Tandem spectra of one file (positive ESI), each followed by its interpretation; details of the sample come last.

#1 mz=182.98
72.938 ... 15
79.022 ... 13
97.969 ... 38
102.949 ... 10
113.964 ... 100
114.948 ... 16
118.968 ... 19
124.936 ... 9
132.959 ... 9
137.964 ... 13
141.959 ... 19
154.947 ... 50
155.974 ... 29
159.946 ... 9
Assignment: Likely inorganic or metal-containing ion. Observed at 0.8 min.

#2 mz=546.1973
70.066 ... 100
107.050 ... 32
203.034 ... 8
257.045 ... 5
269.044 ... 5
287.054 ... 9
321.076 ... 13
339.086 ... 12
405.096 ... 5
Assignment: By mass alone: 107.050 C7H7O+, 70.066 C4H8N+. Observed at 1.4 min.

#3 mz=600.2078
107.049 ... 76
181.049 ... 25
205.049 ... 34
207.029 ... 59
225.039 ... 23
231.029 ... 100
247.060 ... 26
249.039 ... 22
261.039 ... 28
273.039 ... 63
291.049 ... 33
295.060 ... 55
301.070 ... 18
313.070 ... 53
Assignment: By mass alone: 107.049 C7H7O+. Observed at 1.5 min.

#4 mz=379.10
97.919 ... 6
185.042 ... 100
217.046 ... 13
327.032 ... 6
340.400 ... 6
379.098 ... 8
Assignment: No annotation. Observed at 1.5 min.

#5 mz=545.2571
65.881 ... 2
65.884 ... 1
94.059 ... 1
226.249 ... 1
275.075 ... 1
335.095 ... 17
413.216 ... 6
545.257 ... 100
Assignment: No annotation. Observed at 1.5 min.

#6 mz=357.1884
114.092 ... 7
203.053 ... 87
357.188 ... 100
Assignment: By mass alone: 114.092 C6H12NO+. Observed at 1.7 min.

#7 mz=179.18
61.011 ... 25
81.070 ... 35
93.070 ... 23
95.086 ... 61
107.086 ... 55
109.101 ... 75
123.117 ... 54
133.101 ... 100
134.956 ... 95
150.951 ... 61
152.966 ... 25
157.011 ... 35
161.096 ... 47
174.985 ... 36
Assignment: By mass alone: 123.117 C9H15+, 109.101 C8H13+, 107.086 C8H11+, 95.086 C7H11+, 93.070 C7H9+, 81.070 C6H9+. Observed at 2.1 min.

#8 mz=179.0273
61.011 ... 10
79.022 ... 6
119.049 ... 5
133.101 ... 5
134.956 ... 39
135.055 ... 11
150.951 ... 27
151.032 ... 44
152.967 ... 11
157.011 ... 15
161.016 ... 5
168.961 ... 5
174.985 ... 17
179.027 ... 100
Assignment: No annotation. Observed at 2.6 min.

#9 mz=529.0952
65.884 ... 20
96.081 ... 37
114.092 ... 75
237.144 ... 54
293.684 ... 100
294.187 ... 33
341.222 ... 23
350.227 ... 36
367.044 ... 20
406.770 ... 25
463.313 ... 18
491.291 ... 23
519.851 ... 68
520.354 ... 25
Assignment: By mass alone: 114.092 C6H12NO+, 96.081 C6H10N+. Observed at 2.6 min.

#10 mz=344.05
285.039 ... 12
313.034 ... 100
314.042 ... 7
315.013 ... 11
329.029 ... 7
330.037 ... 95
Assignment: Not annotated. Observed at 2.6 min.

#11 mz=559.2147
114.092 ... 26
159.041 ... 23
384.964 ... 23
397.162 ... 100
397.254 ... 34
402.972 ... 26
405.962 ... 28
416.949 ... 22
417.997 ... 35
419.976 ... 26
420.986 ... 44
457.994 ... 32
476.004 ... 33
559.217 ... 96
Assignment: By mass alone: 114.092 C6H12NO+. Observed at 2.6 min.

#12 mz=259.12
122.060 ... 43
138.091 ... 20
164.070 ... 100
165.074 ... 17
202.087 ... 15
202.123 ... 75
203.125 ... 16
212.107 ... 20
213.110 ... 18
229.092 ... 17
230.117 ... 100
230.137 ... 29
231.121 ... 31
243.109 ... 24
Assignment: By mass alone: 138.091 C8H12NO+, 122.060 C7H8NO+. Observed at 3.0 min.

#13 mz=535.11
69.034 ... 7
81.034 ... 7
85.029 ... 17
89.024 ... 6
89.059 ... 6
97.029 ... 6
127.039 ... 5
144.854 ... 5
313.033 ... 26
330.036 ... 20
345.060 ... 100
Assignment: By mass alone: 127.039 C6H7O3+, 97.029 C5H5O2+, 89.059 C4H9O2+, 89.024 C3H5O3+, 85.029 C4H5O2+, 81.034 C5H5O+, 69.034 C4H5O+. Observed at 3.1 min.

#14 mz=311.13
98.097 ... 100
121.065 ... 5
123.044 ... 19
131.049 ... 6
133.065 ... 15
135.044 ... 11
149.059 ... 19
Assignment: By mass alone: 123.044 C7H7O2+, 121.065 C8H9O+, 98.097 C6H12N+. Observed at 3.2 min.

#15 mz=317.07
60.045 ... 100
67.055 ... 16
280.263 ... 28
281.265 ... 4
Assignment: By mass alone: 67.055 C5H7+, 60.045 C2H6NO+. Observed at 4.5 min.

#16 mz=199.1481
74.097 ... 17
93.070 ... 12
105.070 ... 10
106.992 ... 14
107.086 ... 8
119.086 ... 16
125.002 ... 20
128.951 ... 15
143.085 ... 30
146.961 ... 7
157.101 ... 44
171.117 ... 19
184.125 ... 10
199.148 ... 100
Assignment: By mass alone: 171.117 C13H15+, 157.101 C12H13+, 143.085 C11H11+, 119.086 C9H11+, 107.086 C8H11+, 105.070 C8H9+, 93.070 C7H9+. Observed at 4.7 min.

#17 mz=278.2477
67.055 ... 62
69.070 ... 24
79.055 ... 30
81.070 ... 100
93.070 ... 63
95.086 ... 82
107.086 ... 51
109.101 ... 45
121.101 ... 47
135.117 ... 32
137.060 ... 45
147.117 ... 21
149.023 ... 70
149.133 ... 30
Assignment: By mass alone: 149.133 C11H17+, 147.117 C11H15+, 135.117 C10H15+, 109.101 C8H13+, 107.086 C8H11+, 95.086 C7H11+, 93.070 C7H9+, 81.070 C6H9+, 79.055 C6H7+, 69.070 C5H9+, 67.055 C5H7+. Observed at 5.1 min.

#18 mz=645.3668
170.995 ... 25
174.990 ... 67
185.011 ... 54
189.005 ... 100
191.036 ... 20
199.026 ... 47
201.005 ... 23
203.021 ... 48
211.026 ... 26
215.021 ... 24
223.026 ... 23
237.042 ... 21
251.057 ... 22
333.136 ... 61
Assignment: Unknown. Observed at 5.3 min.

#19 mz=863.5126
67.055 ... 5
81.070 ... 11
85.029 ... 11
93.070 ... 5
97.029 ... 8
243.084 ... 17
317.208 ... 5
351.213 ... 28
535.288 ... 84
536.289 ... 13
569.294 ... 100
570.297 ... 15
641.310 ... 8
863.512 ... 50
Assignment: By mass alone: 97.029 C5H5O2+, 85.029 C4H5O2+, 81.070 C6H9+, 67.055 C5H7+. Observed at 5.4 min.

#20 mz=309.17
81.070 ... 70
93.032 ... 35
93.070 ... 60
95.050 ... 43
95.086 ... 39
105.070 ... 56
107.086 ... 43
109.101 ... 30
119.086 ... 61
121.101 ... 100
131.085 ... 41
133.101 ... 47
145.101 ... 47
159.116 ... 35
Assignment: By mass alone: 145.101 C11H13+, 131.085 C10H11+, 119.086 C9H11+, 109.101 C8H13+, 107.086 C8H11+, 105.070 C8H9+, 95.086 C7H11+, 95.050 C6H7O+, 93.070 C7H9+, 81.070 C6H9+. Observed at 5.5 min.

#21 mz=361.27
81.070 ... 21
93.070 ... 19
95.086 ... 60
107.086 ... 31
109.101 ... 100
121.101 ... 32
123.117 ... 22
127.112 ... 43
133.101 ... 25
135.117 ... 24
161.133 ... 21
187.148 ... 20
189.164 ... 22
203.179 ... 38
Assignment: By mass alone: 161.133 C12H17+, 135.117 C10H15+, 127.112 C8H15O+, 123.117 C9H15+, 109.101 C8H13+, 107.086 C8H11+, 95.086 C7H11+, 93.070 C7H9+, 81.070 C6H9+. Observed at 5.6 min.

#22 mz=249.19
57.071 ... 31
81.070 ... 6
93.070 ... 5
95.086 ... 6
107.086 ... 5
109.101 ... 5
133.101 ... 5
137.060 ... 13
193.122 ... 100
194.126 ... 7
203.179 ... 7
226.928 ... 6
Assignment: By mass alone: 57.071 C4H9+. Observed at 5.6 min.

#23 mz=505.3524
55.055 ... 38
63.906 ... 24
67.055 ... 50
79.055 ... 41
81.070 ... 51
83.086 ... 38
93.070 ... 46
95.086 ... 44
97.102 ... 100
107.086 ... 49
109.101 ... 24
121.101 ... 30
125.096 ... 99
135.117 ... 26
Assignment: By mass alone: 135.117 C10H15+, 125.096 C8H13O+, 109.101 C8H13+, 107.086 C8H11+, 97.102 C7H13+, 95.086 C7H11+, 93.070 C7H9+, 83.086 C6H11+, 81.070 C6H9+, 79.055 C6H7+, 67.055 C5H7+, 55.055 C4H7+. Observed at 5.8 min.

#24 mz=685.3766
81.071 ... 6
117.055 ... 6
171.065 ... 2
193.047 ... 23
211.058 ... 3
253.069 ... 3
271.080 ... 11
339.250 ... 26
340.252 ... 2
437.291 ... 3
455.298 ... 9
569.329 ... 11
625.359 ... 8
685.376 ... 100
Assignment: By mass alone: 117.055 C5H9O3+, 81.071 C6H9+. Observed at 5.8 min.

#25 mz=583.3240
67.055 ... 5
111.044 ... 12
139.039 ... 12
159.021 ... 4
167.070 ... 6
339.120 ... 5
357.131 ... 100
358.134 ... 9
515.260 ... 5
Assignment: By mass alone: 139.039 C7H7O3+, 111.044 C6H7O2+. Observed at 5.9 min.

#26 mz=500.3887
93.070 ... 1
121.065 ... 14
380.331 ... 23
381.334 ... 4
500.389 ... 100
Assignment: By mass alone: 121.065 C8H9O+, 93.070 C7H9+. Observed at 6.1 min.

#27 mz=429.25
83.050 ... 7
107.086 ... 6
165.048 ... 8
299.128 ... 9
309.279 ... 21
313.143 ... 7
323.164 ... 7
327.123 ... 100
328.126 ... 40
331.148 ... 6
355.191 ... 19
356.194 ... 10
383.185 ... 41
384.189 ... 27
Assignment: By mass alone: 107.086 C8H11+, 83.050 C5H7O+. Observed at 6.1 min.

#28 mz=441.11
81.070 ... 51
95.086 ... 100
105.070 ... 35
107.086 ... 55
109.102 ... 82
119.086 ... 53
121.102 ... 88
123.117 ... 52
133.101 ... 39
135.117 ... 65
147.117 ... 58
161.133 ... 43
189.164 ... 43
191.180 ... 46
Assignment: By mass alone: 161.133 C12H17+, 147.117 C11H15+, 135.117 C10H15+, 123.117 C9H15+, 119.086 C9H11+, 109.102 C8H13+, 107.086 C8H11+, 105.070 C8H9+, 95.086 C7H11+, 81.070 C6H9+. Observed at 6.2 min.

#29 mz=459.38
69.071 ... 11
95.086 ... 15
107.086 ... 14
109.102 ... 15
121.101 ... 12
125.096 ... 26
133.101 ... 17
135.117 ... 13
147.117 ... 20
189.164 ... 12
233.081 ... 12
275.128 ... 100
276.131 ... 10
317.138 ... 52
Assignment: By mass alone: 147.117 C11H15+, 135.117 C10H15+, 125.096 C8H13O+, 109.102 C8H13+, 107.086 C8H11+, 95.086 C7H11+, 69.071 C5H9+. Observed at 6.5 min.

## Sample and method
Source: Euphorbiaceae
Mass spectrometer: Q-Exactive Plus
Preparation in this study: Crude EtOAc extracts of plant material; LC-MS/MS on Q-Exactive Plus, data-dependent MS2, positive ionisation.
Material: plant crude extract
Extract: ethyl acetate
Method: Q-Exactive Plus, ddMS2, positive mode
Setting: New Caledonia
Study: New Caledonian Euphorbiaceae part2
Accession: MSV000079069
